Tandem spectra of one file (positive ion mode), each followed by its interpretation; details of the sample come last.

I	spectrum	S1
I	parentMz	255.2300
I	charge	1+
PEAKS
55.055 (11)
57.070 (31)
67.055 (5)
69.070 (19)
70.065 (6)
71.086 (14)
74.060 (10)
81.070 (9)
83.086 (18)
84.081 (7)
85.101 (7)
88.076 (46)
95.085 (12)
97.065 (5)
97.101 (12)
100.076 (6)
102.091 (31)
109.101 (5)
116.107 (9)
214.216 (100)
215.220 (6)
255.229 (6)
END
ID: By mass alone: 109.101 C8H13+, 97.101 C7H13+, 95.085 C7H11+, 85.101 C6H13+, 83.086 C6H11+, 81.070 C6H9+, 55.055 C4H7+. Formula: undetermined. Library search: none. Retention time: 451 s.

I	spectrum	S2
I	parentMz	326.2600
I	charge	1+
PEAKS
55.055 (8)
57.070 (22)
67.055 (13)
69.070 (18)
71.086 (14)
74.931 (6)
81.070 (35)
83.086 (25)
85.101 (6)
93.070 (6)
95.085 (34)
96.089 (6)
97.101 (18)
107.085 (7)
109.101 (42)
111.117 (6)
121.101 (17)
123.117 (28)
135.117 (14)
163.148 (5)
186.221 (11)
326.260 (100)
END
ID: By mass alone: 163.148 C12H19+, 135.117 C10H15+, 123.117 C9H15+, 121.101 C9H13+, 111.117 C8H15+, 109.101 C8H13+, 107.085 C8H11+, 97.101 C7H13+, 95.085 C7H11+, 93.070 C7H9+, 85.101 C6H13+, 83.086 C6H11+, 81.070 C6H9+, 71.086 C5H11+, 69.070 C5H9+, 67.055 C5H7+, 57.070 C4H9+, 55.055 C4H7+. Formula: undetermined. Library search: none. Retention time: 453 s.

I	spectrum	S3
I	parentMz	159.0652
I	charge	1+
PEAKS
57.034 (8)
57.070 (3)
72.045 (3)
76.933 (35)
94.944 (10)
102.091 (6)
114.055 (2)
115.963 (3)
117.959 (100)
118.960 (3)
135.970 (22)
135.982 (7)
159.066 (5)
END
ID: Reads as inorganic or metal-containing ion. Retention time: 457 s.

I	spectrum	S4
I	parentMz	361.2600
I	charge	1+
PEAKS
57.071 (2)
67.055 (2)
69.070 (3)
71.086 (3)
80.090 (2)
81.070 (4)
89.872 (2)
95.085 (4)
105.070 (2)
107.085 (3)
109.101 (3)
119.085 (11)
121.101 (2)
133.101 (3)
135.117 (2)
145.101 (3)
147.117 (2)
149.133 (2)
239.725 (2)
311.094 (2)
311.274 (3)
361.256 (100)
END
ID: By mass alone: 149.133 C11H17+, 147.117 C11H15+, 145.101 C11H13+, 135.117 C10H15+, 133.101 C10H13+, 121.101 C9H13+, 119.085 C9H11+, 109.101 C8H13+, 107.085 C8H11+, 105.070 C8H9+, 95.085 C7H11+, 81.070 C6H9+, 71.086 C5H11+, 69.070 C5H9+, 67.055 C5H7+. Tentative formulas, best first: C20H33N4O2+ (79% of fragment height). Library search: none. Retention time: 458 s.

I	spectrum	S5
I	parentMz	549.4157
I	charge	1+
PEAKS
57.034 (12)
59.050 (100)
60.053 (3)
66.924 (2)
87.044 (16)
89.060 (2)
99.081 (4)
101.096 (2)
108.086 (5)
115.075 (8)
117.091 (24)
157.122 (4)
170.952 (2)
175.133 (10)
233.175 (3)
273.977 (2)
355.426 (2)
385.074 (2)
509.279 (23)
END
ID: Tentative formulas, best first: C33H57O6+ (70% of fragment height). Top candidate: [M+H]+ of C33H56O6. If C33H57O6+: fragments: 175.133 C9H19O3+, 117.091 C6H13O2+, 115.075 C6H11O2+, 99.081 C6H11O+, 87.044 C4H7O2+, 59.050 C3H7O+, 57.034 C3H5O+. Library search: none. Retention time: 459 s.

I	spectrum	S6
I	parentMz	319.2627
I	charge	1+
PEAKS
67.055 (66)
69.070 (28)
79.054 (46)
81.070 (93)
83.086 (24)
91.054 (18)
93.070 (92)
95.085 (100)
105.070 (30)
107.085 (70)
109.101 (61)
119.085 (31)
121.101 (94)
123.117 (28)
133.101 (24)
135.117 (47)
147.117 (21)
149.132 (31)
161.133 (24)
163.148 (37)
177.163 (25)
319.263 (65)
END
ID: A weak lead: FA 20:3;O methyl ester, C21H36O3, [M+H-H2O]+. Retention time: 461 s.
Peak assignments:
- 67.055 = C5H7+
- 69.070 = C5H9+
- 79.054 = C6H7+
- 81.070 = C6H9+
- 83.086 = C6H11+
- 91.054 = C7H7+
- 93.070 = C7H9+
- 95.085 = C7H11+
- 105.070 = C8H9+
- 107.085 = C8H11+
- 109.101 = C8H13+
- 119.085 = C9H11+
- 121.101 = C9H13+
- 123.117 = C9H15+
- 133.101 = C10H13+
- 135.117 = C10H15+
- 147.117 = C11H15+
- 149.132 = C11H17+
- 161.133 = C12H17+
- 163.148 = C12H19+
- 177.163 = C13H21+
- 319.263 = C21H35O2+ precursor

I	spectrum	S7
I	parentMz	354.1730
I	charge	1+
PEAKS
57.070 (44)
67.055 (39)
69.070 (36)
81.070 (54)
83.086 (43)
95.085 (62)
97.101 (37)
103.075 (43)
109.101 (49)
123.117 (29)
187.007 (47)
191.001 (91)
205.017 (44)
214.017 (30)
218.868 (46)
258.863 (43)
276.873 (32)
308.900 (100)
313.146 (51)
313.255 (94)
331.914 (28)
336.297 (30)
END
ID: By mass alone: 123.117 C9H15+, 109.101 C8H13+, 103.075 C5H11O2+, 97.101 C7H13+, 95.085 C7H11+, 83.086 C6H11+, 81.070 C6H9+, 69.070 C5H9+, 67.055 C5H7+, 57.070 C4H9+. Formula: undetermined. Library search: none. Retention time: 464 s.

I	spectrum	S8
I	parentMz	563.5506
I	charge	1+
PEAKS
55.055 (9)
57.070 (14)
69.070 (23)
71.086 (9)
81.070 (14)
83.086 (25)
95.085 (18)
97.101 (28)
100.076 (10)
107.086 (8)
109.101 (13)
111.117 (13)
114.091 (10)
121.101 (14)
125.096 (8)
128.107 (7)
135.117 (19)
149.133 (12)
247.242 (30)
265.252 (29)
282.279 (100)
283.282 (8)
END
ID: Ion formula C36H71N2O2+; adduct and structure open. This scan alone may not settle the call. Retention time: 468 s.
Peak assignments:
- 55.055 = C4H7+
- 57.070 = C4H9+
- 69.070 = C5H9+
- 71.086 = C5H11+
- 81.070 = C6H9+
- 83.086 = C6H11+
- 95.085 = C7H11+
- 97.101 = C7H13+
- 100.076 = C5H10NO+
- 107.086 = C8H11+
- 109.101 = C8H13+
- 111.117 = C8H15+
- 114.091 = C6H12NO+
- 121.101 = C9H13+
- 125.096 = C8H13O+
- 128.107 = C7H14NO+
- 135.117 = C10H15+
- 149.133 = C11H17+
- 247.242 = C18H31+
- 265.252 = C18H33O+
- 282.279 = C18H36NO+

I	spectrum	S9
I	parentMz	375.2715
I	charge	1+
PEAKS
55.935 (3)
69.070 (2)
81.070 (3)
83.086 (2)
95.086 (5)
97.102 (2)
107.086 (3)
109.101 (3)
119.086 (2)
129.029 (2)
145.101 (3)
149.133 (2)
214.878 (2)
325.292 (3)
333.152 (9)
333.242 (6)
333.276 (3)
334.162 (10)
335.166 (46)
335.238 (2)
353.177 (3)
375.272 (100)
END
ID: By mass alone: 145.101 C11H13+, 109.101 C8H13+, 107.086 C8H11+, 95.086 C7H11+, 81.070 C6H9+, 69.070 C5H9+. Formula: undetermined. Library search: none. Retention time: 481 s.

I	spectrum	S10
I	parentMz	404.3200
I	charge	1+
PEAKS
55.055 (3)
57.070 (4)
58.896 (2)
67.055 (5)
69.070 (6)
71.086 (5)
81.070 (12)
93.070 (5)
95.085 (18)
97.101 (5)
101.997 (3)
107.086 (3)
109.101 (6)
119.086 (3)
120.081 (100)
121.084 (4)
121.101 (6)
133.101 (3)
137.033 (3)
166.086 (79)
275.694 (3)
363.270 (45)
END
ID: By mass alone: 121.101 C9H13+, 120.081 C8H10N+, 109.101 C8H13+, 97.101 C7H13+, 95.085 C7H11+, 81.070 C6H9+, 71.086 C5H11+, 69.070 C5H9+, 67.055 C5H7+. Formula: undetermined. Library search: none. Retention time: 491 s.

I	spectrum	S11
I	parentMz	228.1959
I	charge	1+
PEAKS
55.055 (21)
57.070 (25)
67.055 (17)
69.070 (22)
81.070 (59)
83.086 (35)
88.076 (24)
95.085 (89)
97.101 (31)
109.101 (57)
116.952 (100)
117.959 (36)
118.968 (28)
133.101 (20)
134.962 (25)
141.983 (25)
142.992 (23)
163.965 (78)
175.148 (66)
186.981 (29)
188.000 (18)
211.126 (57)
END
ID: Ion formula probably C13H26NO2+. Retention time: 491 s.

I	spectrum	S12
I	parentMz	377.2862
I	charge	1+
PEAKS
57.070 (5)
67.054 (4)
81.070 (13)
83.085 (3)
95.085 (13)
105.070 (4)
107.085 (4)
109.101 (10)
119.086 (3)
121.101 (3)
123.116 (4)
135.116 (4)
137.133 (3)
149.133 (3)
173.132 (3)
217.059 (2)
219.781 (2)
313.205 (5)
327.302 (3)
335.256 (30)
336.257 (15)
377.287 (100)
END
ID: By mass alone: 173.132 C13H17+, 149.133 C11H17+, 137.133 C10H17+, 135.116 C10H15+, 123.116 C9H15+, 121.101 C9H13+, 119.086 C9H11+, 109.101 C8H13+, 107.085 C8H11+, 105.070 C8H9+, 95.085 C7H11+, 83.085 C6H11+, 81.070 C6H9+, 67.054 C5H7+, 57.070 C4H9+. Formula: undetermined. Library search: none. Retention time: 493 s.

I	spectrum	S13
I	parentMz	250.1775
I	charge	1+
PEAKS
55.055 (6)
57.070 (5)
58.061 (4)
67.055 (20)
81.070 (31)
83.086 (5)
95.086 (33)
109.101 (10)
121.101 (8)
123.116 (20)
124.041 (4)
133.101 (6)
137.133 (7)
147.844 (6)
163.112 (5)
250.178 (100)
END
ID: Ion C13H25NNaO2+, likely [M+Na]+ of C13H25NO2; structure open. Another ion of the same compound would help confirm this. Retention time: 497 s.
Peak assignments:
- 55.055 = C4H7+
- 57.070 = C4H9+
- 67.055 = C5H7+
- 81.070 = C6H9+
- 83.086 = C6H11+
- 95.086 = C7H11+
- 109.101 = C8H13+
- 121.101 = C9H13+
- 123.116 = C9H15+
- 133.101 = C10H13+
- 137.133 = C10H17+
- 163.112 = C11H15O+
- 250.178 = C13H25NNaO2+ precursor

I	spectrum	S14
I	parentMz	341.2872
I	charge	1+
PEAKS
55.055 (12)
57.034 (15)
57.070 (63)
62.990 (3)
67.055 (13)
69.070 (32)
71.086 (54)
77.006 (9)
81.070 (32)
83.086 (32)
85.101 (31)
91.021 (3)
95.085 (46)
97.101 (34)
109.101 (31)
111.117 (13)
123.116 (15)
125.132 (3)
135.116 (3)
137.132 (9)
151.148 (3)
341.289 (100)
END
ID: By mass alone: 137.132 C10H17+, 125.132 C9H17+, 123.116 C9H15+, 111.117 C8H15+, 109.101 C8H13+, 97.101 C7H13+, 95.085 C7H11+, 85.101 C6H13+, 83.086 C6H11+, 81.070 C6H9+, 71.086 C5H11+, 69.070 C5H9+, 67.055 C5H7+, 57.070 C4H9+, 57.034 C3H5O+, 55.055 C4H7+. Tentative formulas, best first: C21H41OS+ (98% of fragment height). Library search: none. Retention time: 499 s.

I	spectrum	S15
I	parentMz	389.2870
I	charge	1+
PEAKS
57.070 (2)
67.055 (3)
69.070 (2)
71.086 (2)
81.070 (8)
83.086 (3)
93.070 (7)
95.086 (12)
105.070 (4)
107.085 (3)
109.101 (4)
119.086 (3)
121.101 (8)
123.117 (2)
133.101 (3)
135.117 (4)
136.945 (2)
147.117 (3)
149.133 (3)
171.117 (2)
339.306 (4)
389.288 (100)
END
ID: By mass alone: 171.117 C13H15+, 149.133 C11H17+, 147.117 C11H15+, 135.117 C10H15+, 133.101 C10H13+, 123.117 C9H15+, 121.101 C9H13+, 119.086 C9H11+, 109.101 C8H13+, 107.085 C8H11+, 105.070 C8H9+, 95.086 C7H11+, 93.070 C7H9+, 83.086 C6H11+, 81.070 C6H9+, 69.070 C5H9+, 67.055 C5H7+, 57.070 C4H9+. Tentative formulas, best first: C25H41OS+ (96% of fragment height). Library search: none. Retention time: 511 s.

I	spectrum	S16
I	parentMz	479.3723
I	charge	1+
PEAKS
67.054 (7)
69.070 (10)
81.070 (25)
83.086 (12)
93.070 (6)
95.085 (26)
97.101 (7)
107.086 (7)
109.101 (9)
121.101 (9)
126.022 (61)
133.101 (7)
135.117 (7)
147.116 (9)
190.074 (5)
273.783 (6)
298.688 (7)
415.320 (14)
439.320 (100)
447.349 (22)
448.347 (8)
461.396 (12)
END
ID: Ion formula probably C29H51O5+. Another ion of the same compound would help confirm this. Much of the strong signal is not assigned to this ion. Retention time: 514 s.

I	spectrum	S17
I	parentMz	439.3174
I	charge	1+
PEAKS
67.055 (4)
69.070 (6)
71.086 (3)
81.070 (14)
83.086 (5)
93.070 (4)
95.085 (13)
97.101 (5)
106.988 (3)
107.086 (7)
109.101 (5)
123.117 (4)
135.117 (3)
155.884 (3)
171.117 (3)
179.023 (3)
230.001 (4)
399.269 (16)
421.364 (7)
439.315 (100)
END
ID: By mass alone: 171.117 C13H15+, 135.117 C10H15+, 123.117 C9H15+, 109.101 C8H13+, 107.086 C8H11+, 97.101 C7H13+, 95.085 C7H11+, 93.070 C7H9+, 83.086 C6H11+, 81.070 C6H9+, 71.086 C5H11+, 69.070 C5H9+. Formula: undetermined. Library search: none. Retention time: 516 s.

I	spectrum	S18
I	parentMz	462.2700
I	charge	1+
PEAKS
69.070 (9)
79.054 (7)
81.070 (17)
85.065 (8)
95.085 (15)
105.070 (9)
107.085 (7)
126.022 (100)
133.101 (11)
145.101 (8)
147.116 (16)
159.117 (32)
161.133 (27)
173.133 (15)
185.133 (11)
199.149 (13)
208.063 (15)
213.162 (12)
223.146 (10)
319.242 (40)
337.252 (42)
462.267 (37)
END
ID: By mass alone: 173.133 C13H17+, 161.133 C12H17+, 159.117 C12H15+, 147.116 C11H15+, 145.101 C11H13+, 133.101 C10H13+, 107.085 C8H11+, 105.070 C8H9+, 95.085 C7H11+, 85.065 C5H9O+, 81.070 C6H9+, 79.054 C6H7+, 69.070 C5H9+. Formula: undetermined. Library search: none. Retention time: 523 s.

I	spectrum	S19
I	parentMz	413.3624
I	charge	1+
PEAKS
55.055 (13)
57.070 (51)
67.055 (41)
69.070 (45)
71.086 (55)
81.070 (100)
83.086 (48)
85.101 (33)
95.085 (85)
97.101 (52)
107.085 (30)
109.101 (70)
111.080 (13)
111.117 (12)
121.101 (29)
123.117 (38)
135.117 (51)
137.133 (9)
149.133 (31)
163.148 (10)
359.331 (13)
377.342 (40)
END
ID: Ion formula C25H49O4+; adduct and structure open. Retention time: 525 s.
Peak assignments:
- 55.055 = C4H7+
- 57.070 = C4H9+
- 67.055 = C5H7+
- 69.070 = C5H9+
- 71.086 = C5H11+
- 81.070 = C6H9+
- 83.086 = C6H11+
- 85.101 = C6H13+
- 95.085 = C7H11+
- 97.101 = C7H13+
- 107.085 = C8H11+
- 109.101 = C8H13+
- 111.080 = C7H11O+
- 111.117 = C8H15+
- 121.101 = C9H13+
- 123.117 = C9H15+
- 135.117 = C10H15+
- 137.133 = C10H17+
- 149.133 = C11H17+
- 163.148 = C12H19+
- 359.331 = C25H43O+
- 377.342 = C25H45O2+

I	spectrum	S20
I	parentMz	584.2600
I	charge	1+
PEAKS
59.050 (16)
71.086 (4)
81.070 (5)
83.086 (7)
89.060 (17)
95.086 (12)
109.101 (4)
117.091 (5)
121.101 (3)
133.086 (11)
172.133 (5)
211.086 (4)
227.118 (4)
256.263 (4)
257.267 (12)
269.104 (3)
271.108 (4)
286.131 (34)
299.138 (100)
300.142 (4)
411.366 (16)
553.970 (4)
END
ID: By mass alone: 133.086 C6H13O3+, 95.086 C7H11+, 89.060 C4H9O2+, 83.086 C6H11+, 81.070 C6H9+, 59.050 C3H7O+. Tentative formulas, best first: C30H38N3O9+ (85% of fragment height). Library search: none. Retention time: 532 s.

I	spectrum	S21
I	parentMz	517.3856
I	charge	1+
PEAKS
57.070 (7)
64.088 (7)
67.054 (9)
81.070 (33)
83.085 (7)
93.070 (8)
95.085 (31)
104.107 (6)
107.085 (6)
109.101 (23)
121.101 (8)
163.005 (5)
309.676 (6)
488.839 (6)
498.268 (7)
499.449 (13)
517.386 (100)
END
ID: By mass alone: 121.101 C9H13+, 109.101 C8H13+, 107.085 C8H11+, 104.107 C5H14NO+, 95.085 C7H11+, 93.070 C7H9+, 83.085 C6H11+, 81.070 C6H9+, 67.054 C5H7+, 57.070 C4H9+. Formula: undetermined. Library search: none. Retention time: 533 s.

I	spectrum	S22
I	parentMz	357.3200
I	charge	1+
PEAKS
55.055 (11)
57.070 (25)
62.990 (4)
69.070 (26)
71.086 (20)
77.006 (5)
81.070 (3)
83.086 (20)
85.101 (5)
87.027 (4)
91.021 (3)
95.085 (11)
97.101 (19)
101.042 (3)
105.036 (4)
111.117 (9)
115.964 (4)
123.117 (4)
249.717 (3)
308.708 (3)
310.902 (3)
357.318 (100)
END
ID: By mass alone: 123.117 C9H15+, 111.117 C8H15+, 97.101 C7H13+, 95.085 C7H11+, 85.101 C6H13+, 83.086 C6H11+, 81.070 C6H9+, 71.086 C5H11+, 69.070 C5H9+, 57.070 C4H9+, 55.055 C4H7+. Formula: undetermined. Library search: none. Retention time: 535 s.

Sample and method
Organism: Mus musculus
Acquired on: Q Exactive
Preparation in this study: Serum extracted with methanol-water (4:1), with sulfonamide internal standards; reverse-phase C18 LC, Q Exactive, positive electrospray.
Sample: strain: C57BL/6N; method: C18 reverse phase, positive mode, Q Exactive; treatment: control (no sleep deprivation); health: healthy; extract: methanol-water (4:1); material: serum
Data set: ONR Primary - plasma
Tags: sleep, GNPS, plasma, metabolomics
Repository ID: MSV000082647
